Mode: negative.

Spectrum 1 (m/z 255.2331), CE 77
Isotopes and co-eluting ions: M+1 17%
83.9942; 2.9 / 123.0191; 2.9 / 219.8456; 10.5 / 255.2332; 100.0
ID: Composition C16H31O2-; not identified further. Eluted at 7.3 min.

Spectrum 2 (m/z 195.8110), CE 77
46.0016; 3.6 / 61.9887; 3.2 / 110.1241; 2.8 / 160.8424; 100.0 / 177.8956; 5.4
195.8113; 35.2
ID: Likely inorganic or metal-containing ion. Eluted at 7.4 min.

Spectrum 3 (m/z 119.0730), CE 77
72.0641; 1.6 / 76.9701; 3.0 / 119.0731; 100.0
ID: Likely inorganic or metal-containing ion. A better scan would help confirm this. Eluted at 7.4 min.

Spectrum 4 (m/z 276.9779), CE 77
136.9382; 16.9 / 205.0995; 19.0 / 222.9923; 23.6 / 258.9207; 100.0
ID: Likely inorganic or metal-containing ion. Eluted at 7.4 min.

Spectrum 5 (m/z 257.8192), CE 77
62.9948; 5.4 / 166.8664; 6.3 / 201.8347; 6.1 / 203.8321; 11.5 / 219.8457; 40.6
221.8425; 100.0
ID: Likely inorganic or metal-containing ion. Eluted at 7.4 min.

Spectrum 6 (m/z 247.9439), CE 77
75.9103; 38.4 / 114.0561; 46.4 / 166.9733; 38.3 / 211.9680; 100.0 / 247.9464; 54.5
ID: Likely inorganic or metal-containing ion. Eluted at 7.3 min.

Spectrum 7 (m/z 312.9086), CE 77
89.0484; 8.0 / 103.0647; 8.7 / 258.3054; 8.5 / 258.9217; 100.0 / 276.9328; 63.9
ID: Likely inorganic or metal-containing ion. Eluted at 7.4 min.

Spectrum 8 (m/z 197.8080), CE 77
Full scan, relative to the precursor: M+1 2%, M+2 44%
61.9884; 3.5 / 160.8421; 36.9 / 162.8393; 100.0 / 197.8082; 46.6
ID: Likely inorganic or metal-containing ion. A better scan would help confirm this. Eluted at 7.4 min.

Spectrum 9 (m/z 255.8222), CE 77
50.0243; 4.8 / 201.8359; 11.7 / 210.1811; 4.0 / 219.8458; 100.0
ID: Likely inorganic or metal-containing ion. Eluted at 7.4 min.

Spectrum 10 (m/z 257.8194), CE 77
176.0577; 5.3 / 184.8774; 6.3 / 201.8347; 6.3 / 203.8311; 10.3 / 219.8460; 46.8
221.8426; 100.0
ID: Likely inorganic or metal-containing ion. Eluted at 7.3 min.

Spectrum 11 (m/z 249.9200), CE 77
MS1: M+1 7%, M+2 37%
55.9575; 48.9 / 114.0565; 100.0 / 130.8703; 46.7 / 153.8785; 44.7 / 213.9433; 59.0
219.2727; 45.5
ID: Likely inorganic or metal-containing ion. Eluted at 7.3 min.

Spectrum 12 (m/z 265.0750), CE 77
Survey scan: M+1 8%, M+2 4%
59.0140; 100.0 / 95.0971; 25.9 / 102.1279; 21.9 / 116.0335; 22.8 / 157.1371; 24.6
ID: Ion C10H17O6S-, likely [M-H]- of C10H18O6S; structure open. A better scan would help confirm this. Eluted at 7.3 min.
Peak assignments: 59.0140 C2H3O2-

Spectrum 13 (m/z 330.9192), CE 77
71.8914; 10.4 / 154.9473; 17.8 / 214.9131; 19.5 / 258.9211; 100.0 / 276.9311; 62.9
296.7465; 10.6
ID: Likely inorganic or metal-containing ion. Eluted at 7.4 min.

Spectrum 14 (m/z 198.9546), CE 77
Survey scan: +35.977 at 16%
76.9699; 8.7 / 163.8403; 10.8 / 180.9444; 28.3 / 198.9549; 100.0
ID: Likely inorganic or metal-containing ion. Eluted at 7.4 min.

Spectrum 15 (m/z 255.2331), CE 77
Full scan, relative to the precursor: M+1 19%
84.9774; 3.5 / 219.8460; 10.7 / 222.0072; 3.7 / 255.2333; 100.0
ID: Tentative composition C16H31O2-. Eluted at 7.4 min.

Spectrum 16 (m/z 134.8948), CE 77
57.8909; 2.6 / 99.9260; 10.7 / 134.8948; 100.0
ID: Likely inorganic or metal-containing ion. A better scan would help confirm this. The spectrum may be mixed. Eluted at 7.3 min.

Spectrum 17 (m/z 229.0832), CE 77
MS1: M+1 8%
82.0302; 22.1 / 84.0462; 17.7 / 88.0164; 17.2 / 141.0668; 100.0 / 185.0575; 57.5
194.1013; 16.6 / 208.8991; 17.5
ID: [M-H]- of C9H14N2O5; a weak lead is CC(O)C(NC(=O)C1CCC(=O)N1)C(=O)O or something close to it. Class: Carboxylic acids and derivatives. Eluted at 7.3 min.
Peak assignments: 82.0302 C4H4NO-; 84.0462 C4H6NO-; 141.0668 C6H9N2O2-; 185.0575 C7H9N2O4-
Possible structures for C9H14N2O5 [M-H]- (probability): CC(O)C(NC(=O)C1CCC(=O)N1)C(=O)O: 0.69; none of these: 0.31

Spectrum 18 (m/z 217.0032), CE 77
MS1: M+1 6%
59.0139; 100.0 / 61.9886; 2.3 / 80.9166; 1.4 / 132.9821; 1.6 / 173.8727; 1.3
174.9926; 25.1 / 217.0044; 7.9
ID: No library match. Formula candidates: C4H11O6P2- (50% of fragment height). Mass differences fit C2H2O to 174.9926. Eluted at 7.3 min.

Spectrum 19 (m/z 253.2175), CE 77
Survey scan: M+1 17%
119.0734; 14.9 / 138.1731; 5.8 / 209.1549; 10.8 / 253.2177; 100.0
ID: Ion C16H29O2-, likely [M-H]- of C16H30O2; structure open. Eluted at 7.3 min.

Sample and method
Sample origin: Escherichia coli
Mass spectrometer: Thermo Orbitrap Exploris 240
This injection: material: bacterial cell pellet; time: 0 h; strain: clinical isolate; dose: 4x MIC
Dataset: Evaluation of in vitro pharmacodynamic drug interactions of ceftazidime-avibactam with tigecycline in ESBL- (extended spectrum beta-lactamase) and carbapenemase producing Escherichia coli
